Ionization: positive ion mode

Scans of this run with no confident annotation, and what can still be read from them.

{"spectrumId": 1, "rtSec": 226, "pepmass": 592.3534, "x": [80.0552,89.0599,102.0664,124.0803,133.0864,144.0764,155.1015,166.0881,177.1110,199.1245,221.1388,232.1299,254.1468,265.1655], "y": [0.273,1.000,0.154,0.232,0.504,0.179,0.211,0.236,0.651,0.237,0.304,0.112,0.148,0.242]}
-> Fragments with one fitting formula: 144.0764 C5H10N3O2+, 89.0599 C4H9O2+. Often a marker: 89.0599 (polyethylene glycol unit); isomers are possible. No confident formula. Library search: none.

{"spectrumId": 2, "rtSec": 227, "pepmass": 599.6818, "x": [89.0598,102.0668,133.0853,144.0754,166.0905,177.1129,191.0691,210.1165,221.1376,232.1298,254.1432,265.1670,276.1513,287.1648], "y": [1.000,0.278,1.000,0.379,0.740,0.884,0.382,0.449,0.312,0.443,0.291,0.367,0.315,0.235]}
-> Fragments with one fitting formula: 89.0598 C4H9O2+. Often a marker: 89.0598 (polyethylene glycol unit); isomers are possible. No confident formula. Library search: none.

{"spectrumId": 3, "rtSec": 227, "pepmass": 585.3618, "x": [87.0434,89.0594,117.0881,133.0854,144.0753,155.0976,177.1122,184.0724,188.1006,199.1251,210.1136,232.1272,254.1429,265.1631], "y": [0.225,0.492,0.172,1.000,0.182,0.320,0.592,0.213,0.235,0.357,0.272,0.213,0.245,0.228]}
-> Fragments with one fitting formula: 89.0594 C4H9O2+, 87.0434 C4H7O2+. Often a marker: 89.0594 (polyethylene glycol unit); isomers are possible. No confident formula. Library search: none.

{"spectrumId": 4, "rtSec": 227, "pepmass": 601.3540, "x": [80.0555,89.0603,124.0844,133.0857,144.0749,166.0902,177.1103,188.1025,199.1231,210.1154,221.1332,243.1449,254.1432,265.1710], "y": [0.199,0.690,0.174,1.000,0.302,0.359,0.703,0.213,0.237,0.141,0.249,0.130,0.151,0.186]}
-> Fragments with one fitting formula: 89.0603 C4H9O2+. Often a marker: 89.0603 (polyethylene glycol unit); isomers are possible. No confident formula. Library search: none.

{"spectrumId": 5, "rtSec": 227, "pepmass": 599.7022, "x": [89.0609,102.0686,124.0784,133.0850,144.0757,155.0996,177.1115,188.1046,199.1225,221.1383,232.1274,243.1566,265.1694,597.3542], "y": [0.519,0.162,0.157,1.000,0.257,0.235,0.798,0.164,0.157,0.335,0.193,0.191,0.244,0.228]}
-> Fragments with one fitting formula: 144.0757 C5H10N3O2+. No confident formula. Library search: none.

{"spectrumId": 6, "rtSec": 228, "pepmass": 331.2962, "x": [84.0800,120.1156,123.1150,125.0936,155.1437,167.0717,200.9975,212.2013,213.2027,216.1314,312.1889,314.2540,329.1674,331.2958], "y": [0.029,0.039,0.028,0.028,0.060,0.088,0.042,1.000,0.110,0.040,0.043,0.032,0.035,0.507], "ion": ["","","","","C10H19O+ loss of C8H20N2O2","","","C13H26NO+ loss of C5H13NO2","","","","","","C18H39N2O3+ (precursor)"]}
-> Ion C18H39N2O3+, likely [M]+ of C18H39N2O3; structure open. A better scan would help confirm this. (p = 0.80).
Candidates for C18H39N2O3 [M]+, with the chance of each: CCCCCCCCCC(=O)NCCC[N+](C)(C)CC(O)CO (46%); none of these (54%)

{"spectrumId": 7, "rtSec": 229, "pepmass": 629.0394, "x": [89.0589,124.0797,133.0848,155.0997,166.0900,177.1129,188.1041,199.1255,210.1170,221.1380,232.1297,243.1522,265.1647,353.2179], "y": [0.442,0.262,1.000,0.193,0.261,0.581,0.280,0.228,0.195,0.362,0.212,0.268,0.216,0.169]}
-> Fragments with one fitting formula: 89.0589 C4H9O2+. Often a marker: 89.0589 (polyethylene glycol unit); isomers are possible. No confident formula. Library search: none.

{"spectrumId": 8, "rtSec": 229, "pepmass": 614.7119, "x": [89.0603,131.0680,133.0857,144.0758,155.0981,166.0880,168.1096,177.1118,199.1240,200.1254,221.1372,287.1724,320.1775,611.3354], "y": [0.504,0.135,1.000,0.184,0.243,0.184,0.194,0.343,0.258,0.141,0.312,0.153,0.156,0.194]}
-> Fragments with one fitting formula: 144.0758 C5H10N3O2+, 89.0603 C4H9O2+. Often a marker: 89.0603 (polyethylene glycol unit); isomers are possible. No confident formula. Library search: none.

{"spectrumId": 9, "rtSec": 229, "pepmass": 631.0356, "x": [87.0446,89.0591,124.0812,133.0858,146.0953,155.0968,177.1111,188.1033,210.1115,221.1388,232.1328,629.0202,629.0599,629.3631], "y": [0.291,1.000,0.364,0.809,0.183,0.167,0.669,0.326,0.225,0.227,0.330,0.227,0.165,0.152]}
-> Fragments with one fitting formula: 89.0591 C4H9O2+, 87.0446 C4H7O2+. Often a marker: 89.0591 (polyethylene glycol unit); isomers are possible. No confident formula. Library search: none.

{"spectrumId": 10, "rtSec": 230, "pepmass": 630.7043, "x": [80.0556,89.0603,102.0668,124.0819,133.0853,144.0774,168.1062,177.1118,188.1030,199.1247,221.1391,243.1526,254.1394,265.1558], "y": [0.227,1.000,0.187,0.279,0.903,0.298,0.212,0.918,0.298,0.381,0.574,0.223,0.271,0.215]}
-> Fragments with one fitting formula: 89.0603 C4H9O2+. Often a marker: 89.0603 (polyethylene glycol unit); isomers are possible. No confident formula. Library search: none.

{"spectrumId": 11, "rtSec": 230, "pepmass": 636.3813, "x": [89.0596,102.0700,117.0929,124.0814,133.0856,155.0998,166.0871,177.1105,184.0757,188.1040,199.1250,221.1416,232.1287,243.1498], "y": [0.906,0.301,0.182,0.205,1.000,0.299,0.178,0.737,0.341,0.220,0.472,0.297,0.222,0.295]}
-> Fragments with one fitting formula: 166.0871 C9H12NO2+, 89.0596 C4H9O2+. Often a marker: 89.0596 (polyethylene glycol unit); isomers are possible. No confident formula. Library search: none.

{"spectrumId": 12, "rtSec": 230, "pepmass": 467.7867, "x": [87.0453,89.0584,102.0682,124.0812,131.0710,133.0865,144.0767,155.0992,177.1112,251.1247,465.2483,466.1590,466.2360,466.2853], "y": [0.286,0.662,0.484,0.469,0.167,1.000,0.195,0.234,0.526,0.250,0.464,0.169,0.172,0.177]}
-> Fragments with one fitting formula: 131.0710 C6H11O3+. No confident formula. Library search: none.

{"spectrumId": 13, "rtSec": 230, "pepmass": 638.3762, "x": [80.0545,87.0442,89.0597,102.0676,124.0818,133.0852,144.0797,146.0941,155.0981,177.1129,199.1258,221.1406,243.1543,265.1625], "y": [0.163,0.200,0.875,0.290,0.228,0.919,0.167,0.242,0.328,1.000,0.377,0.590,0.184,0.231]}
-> Fragments with one fitting formula: 89.0597 C4H9O2+, 87.0442 C4H7O2+. Often a marker: 89.0597 (polyethylene glycol unit); isomers are possible. No confident formula. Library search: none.

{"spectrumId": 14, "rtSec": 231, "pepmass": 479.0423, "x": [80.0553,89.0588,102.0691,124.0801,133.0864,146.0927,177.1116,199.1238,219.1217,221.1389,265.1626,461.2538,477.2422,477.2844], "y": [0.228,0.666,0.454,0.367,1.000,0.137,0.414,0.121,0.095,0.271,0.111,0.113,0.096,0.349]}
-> Fragments with one fitting formula: 89.0588 C4H9O2+. Often a marker: 89.0588 (polyethylene glycol unit); isomers are possible. No confident formula. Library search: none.

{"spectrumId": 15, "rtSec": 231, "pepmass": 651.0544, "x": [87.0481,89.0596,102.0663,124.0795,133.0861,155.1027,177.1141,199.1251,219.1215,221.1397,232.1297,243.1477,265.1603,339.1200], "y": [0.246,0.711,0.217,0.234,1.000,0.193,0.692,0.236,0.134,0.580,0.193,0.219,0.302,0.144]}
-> Fragments with one fitting formula: 89.0596 C4H9O2+. Often a marker: 89.0596 (polyethylene glycol unit); isomers are possible. No confident formula. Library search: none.

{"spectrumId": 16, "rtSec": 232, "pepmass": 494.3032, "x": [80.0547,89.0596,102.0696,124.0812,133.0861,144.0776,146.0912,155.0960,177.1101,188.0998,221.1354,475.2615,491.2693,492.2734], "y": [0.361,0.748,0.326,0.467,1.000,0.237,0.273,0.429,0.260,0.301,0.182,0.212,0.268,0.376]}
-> Fragments with one fitting formula: 89.0596 C4H9O2+. Often a marker: 89.0596 (polyethylene glycol unit); isomers are possible. No confident formula. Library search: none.

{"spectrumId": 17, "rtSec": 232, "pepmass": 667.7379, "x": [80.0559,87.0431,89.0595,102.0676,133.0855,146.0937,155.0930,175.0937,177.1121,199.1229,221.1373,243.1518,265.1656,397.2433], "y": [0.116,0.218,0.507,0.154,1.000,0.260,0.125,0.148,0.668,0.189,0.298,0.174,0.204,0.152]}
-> Fragments with one fitting formula: 89.0595 C4H9O2+, 87.0431 C4H7O2+. Often a marker: 89.0595 (polyethylene glycol unit); isomers are possible. No confident formula. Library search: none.

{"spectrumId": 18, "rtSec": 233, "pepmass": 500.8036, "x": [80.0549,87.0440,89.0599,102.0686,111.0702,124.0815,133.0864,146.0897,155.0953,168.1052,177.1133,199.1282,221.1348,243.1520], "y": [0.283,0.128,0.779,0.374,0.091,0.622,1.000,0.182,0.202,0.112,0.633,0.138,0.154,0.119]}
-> Fragments with one fitting formula: 89.0599 C4H9O2+, 87.0440 C4H7O2+. Often a marker: 89.0599 (polyethylene glycol unit); isomers are possible. No confident formula. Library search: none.

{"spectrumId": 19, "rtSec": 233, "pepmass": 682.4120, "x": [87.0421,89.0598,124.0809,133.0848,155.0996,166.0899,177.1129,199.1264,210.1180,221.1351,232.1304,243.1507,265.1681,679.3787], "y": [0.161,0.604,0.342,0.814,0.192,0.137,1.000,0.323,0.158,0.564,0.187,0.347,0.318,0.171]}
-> Fragments with one fitting formula: 89.0598 C4H9O2+. Often a marker: 89.0598 (polyethylene glycol unit); isomers are possible. No confident formula. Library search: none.

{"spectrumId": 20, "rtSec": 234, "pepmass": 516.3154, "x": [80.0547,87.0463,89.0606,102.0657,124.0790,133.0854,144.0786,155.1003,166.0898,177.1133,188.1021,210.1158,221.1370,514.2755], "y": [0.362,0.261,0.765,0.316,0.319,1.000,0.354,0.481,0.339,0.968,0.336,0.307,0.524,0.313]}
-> Fragments with one fitting formula: 102.0657 C3H8N3O+, 89.0606 C4H9O2+. Often a marker: 89.0606 (polyethylene glycol unit); isomers are possible. No confident formula. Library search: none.

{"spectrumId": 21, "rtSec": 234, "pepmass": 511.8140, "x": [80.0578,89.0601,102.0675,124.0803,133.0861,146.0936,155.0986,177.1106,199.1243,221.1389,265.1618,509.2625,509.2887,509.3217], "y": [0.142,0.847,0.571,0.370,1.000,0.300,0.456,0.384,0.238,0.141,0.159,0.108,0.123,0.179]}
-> Fragments with one fitting formula: 89.0601 C4H9O2+. Often a marker: 89.0601 (polyethylene glycol unit); isomers are possible. No confident formula. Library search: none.

{"spectrumId": 22, "rtSec": 234, "pepmass": 527.3225, "x": [80.0549,89.0606,102.0649,124.0802,133.0852,146.0941,155.0995,168.1067,177.1122,188.1029,199.1253,210.1169,221.1365,232.1293], "y": [0.224,0.775,0.151,0.435,1.000,0.498,0.554,0.165,0.556,0.255,0.203,0.136,0.369,0.238], "ion": ["","C4H9O2+","","","","","","","","","","","",""]}
-> Ion formula probably C28H47O9+. This ion alone may not settle the call. (p = 0.71)

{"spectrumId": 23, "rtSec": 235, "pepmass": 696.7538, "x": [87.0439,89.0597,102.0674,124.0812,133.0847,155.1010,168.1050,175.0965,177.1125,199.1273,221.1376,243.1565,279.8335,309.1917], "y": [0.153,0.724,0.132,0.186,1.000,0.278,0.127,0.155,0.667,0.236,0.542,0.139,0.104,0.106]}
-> Fragments with one fitting formula: 89.0597 C4H9O2+, 87.0439 C4H7O2+. Often a marker: 89.0597 (polyethylene glycol unit); isomers are possible. No confident formula. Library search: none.

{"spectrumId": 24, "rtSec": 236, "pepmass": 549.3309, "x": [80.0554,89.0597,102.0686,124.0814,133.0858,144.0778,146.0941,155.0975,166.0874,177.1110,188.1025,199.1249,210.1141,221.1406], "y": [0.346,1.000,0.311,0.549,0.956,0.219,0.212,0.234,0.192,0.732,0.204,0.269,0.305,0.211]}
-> Fragments with one fitting formula: 89.0597 C4H9O2+. Often a marker: 89.0597 (polyethylene glycol unit); isomers are possible. No confident formula. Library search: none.

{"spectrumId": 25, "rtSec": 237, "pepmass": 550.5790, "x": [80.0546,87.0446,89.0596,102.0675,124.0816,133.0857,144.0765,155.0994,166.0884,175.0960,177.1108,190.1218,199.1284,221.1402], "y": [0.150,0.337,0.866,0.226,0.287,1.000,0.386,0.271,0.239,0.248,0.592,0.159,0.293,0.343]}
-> Fragments with one fitting formula: 89.0596 C4H9O2+, 87.0446 C4H7O2+. Often a marker: 89.0596 (polyethylene glycol unit); isomers are possible. No confident formula. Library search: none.

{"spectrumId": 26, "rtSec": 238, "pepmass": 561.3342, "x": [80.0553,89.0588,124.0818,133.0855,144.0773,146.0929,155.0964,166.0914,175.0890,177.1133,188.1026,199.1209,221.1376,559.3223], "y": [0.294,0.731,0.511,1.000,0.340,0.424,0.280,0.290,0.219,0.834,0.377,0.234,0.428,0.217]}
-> Fragments with one fitting formula: 89.0588 C4H9O2+. Often a marker: 89.0588 (polyethylene glycol unit); isomers are possible. No confident formula. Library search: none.

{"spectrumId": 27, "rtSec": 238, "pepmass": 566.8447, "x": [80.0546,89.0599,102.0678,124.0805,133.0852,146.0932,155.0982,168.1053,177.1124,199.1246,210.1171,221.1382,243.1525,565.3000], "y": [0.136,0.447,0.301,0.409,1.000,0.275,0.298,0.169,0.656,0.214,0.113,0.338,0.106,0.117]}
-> Fragments with one fitting formula: 89.0599 C4H9O2+. Often a marker: 89.0599 (polyethylene glycol unit); isomers are possible. No confident formula. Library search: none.

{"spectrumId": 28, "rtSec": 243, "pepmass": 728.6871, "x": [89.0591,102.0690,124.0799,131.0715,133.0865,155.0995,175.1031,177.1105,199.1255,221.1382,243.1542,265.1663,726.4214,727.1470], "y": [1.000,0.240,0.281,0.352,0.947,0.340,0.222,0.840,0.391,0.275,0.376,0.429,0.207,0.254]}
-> Fragments with one fitting formula: 89.0591 C4H9O2+. Often a marker: 89.0591 (polyethylene glycol unit); isomers are possible. No confident formula. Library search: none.

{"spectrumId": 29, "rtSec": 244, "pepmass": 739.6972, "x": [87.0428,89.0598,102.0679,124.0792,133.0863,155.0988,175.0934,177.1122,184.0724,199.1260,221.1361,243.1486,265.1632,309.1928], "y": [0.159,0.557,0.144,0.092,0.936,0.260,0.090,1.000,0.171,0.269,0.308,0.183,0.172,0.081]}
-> Fragments with one fitting formula: 89.0598 C4H9O2+. Often a marker: 89.0598 (polyethylene glycol unit); isomers are possible. No confident formula. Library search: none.
